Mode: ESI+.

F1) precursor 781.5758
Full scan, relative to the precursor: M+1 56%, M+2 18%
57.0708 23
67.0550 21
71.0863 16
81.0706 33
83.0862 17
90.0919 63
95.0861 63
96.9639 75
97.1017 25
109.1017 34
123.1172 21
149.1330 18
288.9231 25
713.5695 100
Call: The ion is C47H82KO6+. Another ion of the same compound would help confirm this. Observed at 15.3 min. CE 27.5.

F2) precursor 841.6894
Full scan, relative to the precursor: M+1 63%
81.0706 3 C6H9+
83.0862 2 C6H11+
95.0862 4 C7H11+
109.1018 2 C8H13+
293.2091 18 C16H30NaO3+
319.2257 2 C18H32NaO3+
321.2411 3 C18H34NaO3+
549.4896 3
559.4344 10 C33H60NaO5+
585.4498 13 C35H62NaO5+
587.4648 9
613.4807 9
615.4965 2
841.6896 100 C51H94NaO7+ precursor
Call: Tentative composition C51H94NaO7+. Observed at 15.3 min. CE 27.5.

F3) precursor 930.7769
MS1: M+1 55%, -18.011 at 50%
67.0551 69 C5H7+
69.0707 49 C5H9+
81.0706 96 C6H9+
83.0862 41 C6H11+
93.0705 39 C7H9+
95.0862 100 C7H11+
107.0861 32 C8H11+
109.1017 60 C8H13+
121.1016 47
135.1171 41
149.1328 31
261.2218 28 C18H29O+
277.2167 28 C18H29O2+
601.5206 34 C39H69O4+
Call: C57H104NO8+; most likely C57H100O8 as [M+NH4]+. No structure assigned. Confidence 0.85. Observed at 15.3 min. CE 27.5.

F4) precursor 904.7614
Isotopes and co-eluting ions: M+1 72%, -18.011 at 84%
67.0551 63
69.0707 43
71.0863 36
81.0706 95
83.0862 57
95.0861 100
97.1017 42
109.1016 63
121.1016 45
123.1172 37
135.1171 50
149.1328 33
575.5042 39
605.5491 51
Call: Fragments with one fitting formula: 109.1016 C8H13+, 97.1017 C7H13+, 95.0861 C7H11+, 83.0862 C6H11+, 81.0706 C6H9+, 71.0863 C5H11+, 69.0707 C5H9+, 67.0551 C5H7+. Observed at 15.3 min. CE 27.5.

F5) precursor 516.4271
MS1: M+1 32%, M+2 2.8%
57.0708 52 C4H9+
71.0863 14 C5H11+
81.0706 16 C6H9+
90.9773 11
95.0861 14 C7H11+
107.9673 9
109.1016 13 C8H13+
127.1121 58 C8H15O+
145.1226 18 C8H17O2+
155.1432 16 C10H19O+
158.9643 17
226.9517 10
327.2534 53 C19H35O4+ loss of C10H23NO2
355.2847 100
Call: The ion is C29H58NO6+. Class: Glycerolipids. Confidence 1.00. Observed at 15.4 min. CE 27.5.

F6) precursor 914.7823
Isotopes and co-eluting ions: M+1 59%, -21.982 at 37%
67.0550 61 C5H7+
69.0707 43 C5H9+
81.0706 98 C6H9+
83.0862 47 C6H11+
95.0861 100 C7H11+
109.1017 63 C8H13+
121.1016 74
123.1173 37
135.1171 57
149.1328 36
261.2216 48 C18H29O+
601.5197 100
615.4988 48
617.5142 48
Call: C57H104NO7+; most likely C57H100O7 as [M+NH4]+. No structure assigned. Confidence 0.95. Observed at 15.6 min. CE 27.5.

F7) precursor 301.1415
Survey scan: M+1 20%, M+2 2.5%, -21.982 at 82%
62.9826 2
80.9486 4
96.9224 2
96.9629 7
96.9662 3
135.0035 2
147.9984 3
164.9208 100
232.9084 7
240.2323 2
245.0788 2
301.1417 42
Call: The ion is C16H22NaO4+. Another ion of the same compound would help confirm this. Some main peaks are unassigned, so the spectrum may be mixed. Observed at 15.8 min. CE 27.5.

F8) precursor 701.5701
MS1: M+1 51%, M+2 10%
57.0708 11 C4H9+
81.0706 7 C6H9+
85.1018 6 C6H13+
95.0861 11 C7H11+
109.1015 9 C8H13+
239.0958 6
397.3319 10
419.3148 7 C24H44NaO4+
423.3478 15
437.3631 8
445.3288 9
509.4579 7
577.5200 9
701.5701 100 C42H78NaO6+ precursor
Call: Tentative composition C42H78NaO6+. Observed at 15.9 min. CE 27.5.

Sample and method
Source: Homo sapiens
Acquired on: Thermo Q Exactive Orbitrap
Extract: hexane phase (neutral lipids)
Clinical group: healthy
Material: adipose tissue
This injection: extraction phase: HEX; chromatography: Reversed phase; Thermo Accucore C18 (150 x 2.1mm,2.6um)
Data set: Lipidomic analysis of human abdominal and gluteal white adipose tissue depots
